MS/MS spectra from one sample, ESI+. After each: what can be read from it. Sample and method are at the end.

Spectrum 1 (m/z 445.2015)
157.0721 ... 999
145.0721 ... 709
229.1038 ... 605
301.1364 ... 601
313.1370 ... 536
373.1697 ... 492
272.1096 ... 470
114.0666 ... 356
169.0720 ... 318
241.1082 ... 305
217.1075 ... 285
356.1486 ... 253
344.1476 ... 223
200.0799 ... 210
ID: Low-mass fragments fit 169.0720 C6H9N4O2+, 114.0666 C4H8N3O+. No confident formula. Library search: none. tR 48 s.

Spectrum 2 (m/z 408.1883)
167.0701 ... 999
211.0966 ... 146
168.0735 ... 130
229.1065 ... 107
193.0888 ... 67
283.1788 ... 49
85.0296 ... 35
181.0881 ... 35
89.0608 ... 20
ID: Tentatively COc1cc(CC(O)CO)cc(OC)c1OC1OC(CO)C(O)C(O)C1O or a related isomer (C17H26O10, [M+NH4]+). tR 48 s.
Candidates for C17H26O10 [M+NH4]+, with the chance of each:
  COc1cc(CC(O)CO)cc(OC)c1OC1OC(CO)C(O)C(O)C1O, p=0.53
  Todatriol glucoside, COc1cc(CC(O)COC2OC(CO)C(O)C(O)C2O)cc(O)c1OC, p=0.10
  COc1cc(CC(O)COC2OC(CO)C(O)C(O)C2O)cc(OC)c1O, p=0.06
  something else, p=0.31

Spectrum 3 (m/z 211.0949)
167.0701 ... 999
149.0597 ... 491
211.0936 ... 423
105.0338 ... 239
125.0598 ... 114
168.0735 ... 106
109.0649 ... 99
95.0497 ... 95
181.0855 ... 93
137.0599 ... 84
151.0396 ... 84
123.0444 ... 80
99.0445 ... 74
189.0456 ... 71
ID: Low-mass fragments fit 125.0598 C7H9O2+, 123.0444 C7H7O2+, 109.0649 C7H9O+, 99.0445 C5H7O2+. No confident formula. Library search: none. tR 48 s.

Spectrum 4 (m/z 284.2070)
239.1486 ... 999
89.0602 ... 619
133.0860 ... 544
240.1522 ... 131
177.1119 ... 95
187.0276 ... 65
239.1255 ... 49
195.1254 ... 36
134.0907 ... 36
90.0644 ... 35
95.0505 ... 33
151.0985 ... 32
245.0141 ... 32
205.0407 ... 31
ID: Losses from the precursor: C2H7N to 239.1486. Tentative composition C12H30NO6+. This spectrum alone may not be enough to confirm it. tR 48 s.

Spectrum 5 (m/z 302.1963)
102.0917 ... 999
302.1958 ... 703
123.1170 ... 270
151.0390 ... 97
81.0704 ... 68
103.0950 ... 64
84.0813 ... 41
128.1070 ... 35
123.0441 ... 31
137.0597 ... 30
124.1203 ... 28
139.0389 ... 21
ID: [M+H]+ of C15H27NO5; best candidate, uncertain: CC1(C)CC(OC(=O)CCC(=O)O)CC(C)(C)N1CCO. tR 49 s.
Candidates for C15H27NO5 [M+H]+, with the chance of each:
  CC1(C)CC(OC(=O)CCC(=O)O)CC(C)(C)N1CCO, p=0.65
  CC1(C)CC(O)CC(C)(C)N1CCOC(=O)CCC(=O)O, p=0.05
  CCON1C(C)(C)CC(OC(=O)CCC(=O)O)CC1(C)C, p=0.04
  CC(O)N1C(C)(C)CC(OC(=O)CCC(=O)O)CC1(C)C, p=0.03
  something else, p=0.23

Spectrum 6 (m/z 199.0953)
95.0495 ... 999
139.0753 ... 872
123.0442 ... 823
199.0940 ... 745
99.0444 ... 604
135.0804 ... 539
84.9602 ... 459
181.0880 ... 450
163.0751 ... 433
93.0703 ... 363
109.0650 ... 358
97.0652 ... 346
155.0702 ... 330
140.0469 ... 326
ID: Losses from the precursor: 2 H2O to 163.0751, C2H4O2 to 139.0753, CH2O2 + H2O to 135.0804. Low-mass fragments fit 135.0804 C9H11O+, 123.0442 C7H7O2+, 99.0444 C5H7O2+, 95.0495 C6H7O+, 93.0703 C7H9+. No confident formula. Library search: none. tR 50 s.

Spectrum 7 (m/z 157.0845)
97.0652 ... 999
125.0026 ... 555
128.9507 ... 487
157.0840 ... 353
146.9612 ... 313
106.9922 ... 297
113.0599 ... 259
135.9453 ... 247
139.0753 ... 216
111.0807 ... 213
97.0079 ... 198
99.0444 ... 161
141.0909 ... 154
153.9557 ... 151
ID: Losses from the precursor: H2O to 139.0753. Low-mass fragments fit 141.0909 C8H13O2+, 113.0599 C6H9O2+, 111.0807 C7H11O+, 99.0444 C5H7O2+, 97.0652 C6H9O+. No confident formula. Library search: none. tR 50 s.

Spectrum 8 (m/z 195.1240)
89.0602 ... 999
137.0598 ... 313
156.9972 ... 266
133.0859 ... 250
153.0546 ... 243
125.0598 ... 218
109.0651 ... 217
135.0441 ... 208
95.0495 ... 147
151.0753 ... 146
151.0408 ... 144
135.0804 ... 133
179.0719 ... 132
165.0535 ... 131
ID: Low-mass fragments fit 135.0804 C9H11O+, 133.0859 C6H13O3+, 125.0598 C7H9O2+, 89.0602 C4H9O2+. Commonly read as 133.0859 (polyethylene glycol unit), 89.0602 (polyethylene glycol unit), though other structures fit. No confident formula. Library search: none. tR 50 s.

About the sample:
Source given for the study: environmental samples
Instrument: Q-Exactive
Preparation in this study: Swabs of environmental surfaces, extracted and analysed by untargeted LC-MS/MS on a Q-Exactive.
Setting: human habitat
Material: environmental swab
Data set: MS Human Habitat Group 2
